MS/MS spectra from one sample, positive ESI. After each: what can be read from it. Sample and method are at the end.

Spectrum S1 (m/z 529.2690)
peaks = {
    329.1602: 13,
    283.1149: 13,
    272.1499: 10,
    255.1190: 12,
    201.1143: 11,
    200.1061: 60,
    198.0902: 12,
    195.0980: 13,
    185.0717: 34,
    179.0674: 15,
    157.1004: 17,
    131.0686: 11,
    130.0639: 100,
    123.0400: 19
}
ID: Low-mass fragments fit 157.1004 C12H13+, 130.0639 C9H8N+. Eluted at 4.2 min.

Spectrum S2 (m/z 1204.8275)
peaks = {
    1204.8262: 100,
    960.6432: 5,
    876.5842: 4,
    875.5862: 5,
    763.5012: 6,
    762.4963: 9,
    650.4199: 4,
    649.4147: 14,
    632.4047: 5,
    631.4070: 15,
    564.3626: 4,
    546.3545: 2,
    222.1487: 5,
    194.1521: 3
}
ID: Ion formula C61H110N11O13+; adduct and structure open. Class: Peptidomimetics. (p = 0.92). Eluted at 4.8 min.

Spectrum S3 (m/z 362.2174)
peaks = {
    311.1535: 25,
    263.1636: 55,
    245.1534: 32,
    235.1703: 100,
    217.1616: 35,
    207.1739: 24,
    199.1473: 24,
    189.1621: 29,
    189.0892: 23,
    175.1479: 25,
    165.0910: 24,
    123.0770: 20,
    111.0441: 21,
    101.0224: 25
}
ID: Tentative composition C17H32NO7+. Another ion of the same compound would help confirm this. (p = 0.69). Eluted at 4.1 min.

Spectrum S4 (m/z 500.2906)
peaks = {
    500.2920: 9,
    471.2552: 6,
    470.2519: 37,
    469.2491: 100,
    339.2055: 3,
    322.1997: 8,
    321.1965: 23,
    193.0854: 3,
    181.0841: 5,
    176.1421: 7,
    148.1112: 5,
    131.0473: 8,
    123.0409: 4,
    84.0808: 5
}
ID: Ranked ion formulas (unconfirmed): C31H38N3O3+ 0.17. Low-mass fragments fit 84.0808 C5H10N+. Eluted at 3.8 min.

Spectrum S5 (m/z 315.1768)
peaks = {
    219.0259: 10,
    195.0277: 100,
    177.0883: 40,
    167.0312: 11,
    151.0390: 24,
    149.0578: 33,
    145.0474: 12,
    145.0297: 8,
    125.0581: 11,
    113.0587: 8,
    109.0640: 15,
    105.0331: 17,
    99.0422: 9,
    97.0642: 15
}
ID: No confident match or formula. Eluted at 3.3 min.

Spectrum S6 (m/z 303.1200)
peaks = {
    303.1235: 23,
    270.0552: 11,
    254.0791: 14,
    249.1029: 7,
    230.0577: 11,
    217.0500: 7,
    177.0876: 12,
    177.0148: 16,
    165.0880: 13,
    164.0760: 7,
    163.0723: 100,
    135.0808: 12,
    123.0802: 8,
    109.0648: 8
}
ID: Tentative composition C15H20NaO5+. This scan alone may not settle the call. (p = 0.90). Eluted at 3.0 min.

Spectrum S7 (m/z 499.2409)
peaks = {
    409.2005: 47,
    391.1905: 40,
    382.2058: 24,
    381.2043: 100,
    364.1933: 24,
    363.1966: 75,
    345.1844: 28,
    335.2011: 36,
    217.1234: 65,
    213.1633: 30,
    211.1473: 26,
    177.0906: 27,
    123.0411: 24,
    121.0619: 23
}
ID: No annotation. Eluted at 4.3 min.

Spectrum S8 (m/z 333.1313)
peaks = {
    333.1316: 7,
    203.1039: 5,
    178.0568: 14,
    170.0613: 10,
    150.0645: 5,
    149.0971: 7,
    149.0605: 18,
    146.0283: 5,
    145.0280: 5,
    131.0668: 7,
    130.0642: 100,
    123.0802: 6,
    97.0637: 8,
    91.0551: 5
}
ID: Low-mass fragments fit 130.0642 C9H8N+, 123.0802 C8H11O+. Eluted at 3.4 min.

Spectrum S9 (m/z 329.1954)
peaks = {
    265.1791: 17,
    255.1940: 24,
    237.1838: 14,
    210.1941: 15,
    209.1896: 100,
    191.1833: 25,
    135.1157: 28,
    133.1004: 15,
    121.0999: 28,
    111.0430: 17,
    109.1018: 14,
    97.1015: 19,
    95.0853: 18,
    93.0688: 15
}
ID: [M+H]+ of C17H28O6; probably CCCCCCCCCCC(C(=O)O)C1(C(=O)O)CCC(=O)O1 or a near isomer. (p = 0.89). Eluted at 4.7 min.
Ranked candidates for C17H28O6 [M+H]+: CCCCCCCCCCC(C(=O)O)C1(C(=O)O)CCC(=O)O1 (0.89); something else (0.11)

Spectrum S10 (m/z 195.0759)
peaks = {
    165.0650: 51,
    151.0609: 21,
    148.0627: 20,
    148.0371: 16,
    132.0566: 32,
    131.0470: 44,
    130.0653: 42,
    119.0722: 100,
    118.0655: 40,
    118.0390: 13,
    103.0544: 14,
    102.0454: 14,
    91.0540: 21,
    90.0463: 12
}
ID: Main product ions: 165.0650 C8H9N2O2+, 118.0655 C8H8N+, 91.0540 C7H7+. Ion formula C9H11N2O3+; adduct and structure open. (p = 1.00). Eluted at 0.5 min.
Ranked candidates: NC(CO)C(O)c1ccc([N+](=O)[O-])cc1 as [M+H-H2O]+ (0.30); NC1COC1c1ccc([N+](=O)[O-])cc1 as [M+H]+ (in silico) (0.03); something else (0.67)

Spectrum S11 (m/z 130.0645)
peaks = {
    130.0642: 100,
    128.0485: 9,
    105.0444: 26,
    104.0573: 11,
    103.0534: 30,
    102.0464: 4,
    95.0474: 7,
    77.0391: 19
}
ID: Main product ions: 103.0534 C8H7+, 77.0391 C6H5+. Ion formula C9H8N+; adduct and structure open. Possibly formed in the source. Eluted at 3.4 min.

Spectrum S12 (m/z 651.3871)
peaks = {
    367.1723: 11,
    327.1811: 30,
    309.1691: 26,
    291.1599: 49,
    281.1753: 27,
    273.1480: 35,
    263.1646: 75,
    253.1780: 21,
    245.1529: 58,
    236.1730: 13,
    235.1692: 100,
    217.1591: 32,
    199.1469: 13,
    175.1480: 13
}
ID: Tentative composition C35H51N6O6+. This scan alone may not settle the call. (p = 0.79). Eluted at 4.1 min.

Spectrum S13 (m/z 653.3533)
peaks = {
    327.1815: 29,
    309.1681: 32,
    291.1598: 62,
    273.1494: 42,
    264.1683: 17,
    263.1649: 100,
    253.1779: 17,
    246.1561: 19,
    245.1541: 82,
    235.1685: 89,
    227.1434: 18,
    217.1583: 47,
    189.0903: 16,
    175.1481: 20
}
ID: Peaks explained: 309.1681 C17H25O5+, 291.1598 C17H23O4+, 245.1541 C16H21O2+, 235.1685 C15H23O2+, 217.1583 C15H21O+, 175.1481 C13H19+. Ion formula C34H53O12+; adduct and structure open. (p = 0.99). Eluted at 4.1 min.

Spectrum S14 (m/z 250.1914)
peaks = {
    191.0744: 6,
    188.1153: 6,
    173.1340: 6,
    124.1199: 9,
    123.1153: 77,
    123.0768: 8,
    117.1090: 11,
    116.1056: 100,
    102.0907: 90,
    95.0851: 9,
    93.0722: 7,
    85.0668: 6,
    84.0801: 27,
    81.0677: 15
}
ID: Low-mass fragments fit 95.0851 C7H11+, 84.0801 C5H10N+. Eluted at 2.4 min.

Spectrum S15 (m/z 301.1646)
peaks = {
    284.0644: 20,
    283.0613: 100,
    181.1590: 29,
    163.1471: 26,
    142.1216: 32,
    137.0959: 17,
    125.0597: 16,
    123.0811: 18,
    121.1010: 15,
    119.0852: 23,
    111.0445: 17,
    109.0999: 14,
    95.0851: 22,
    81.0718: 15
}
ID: Mass differences fit C6H12O6 to 121.1010. Low-mass fragments fit 163.1471 C12H19+, 137.0959 C9H13O+, 119.0852 C9H11+, 111.0445 C6H7O2+, 95.0851 C7H11+. Eluted at 4.1 min.

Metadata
Mass spectrometer: impact HD
Preparation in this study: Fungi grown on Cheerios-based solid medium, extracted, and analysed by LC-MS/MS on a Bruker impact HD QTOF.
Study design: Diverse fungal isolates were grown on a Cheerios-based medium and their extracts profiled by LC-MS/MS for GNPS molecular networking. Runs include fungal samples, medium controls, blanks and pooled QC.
Sample: medium: Cheerios-based medium; material: fungal culture extract; run type: medium control
Data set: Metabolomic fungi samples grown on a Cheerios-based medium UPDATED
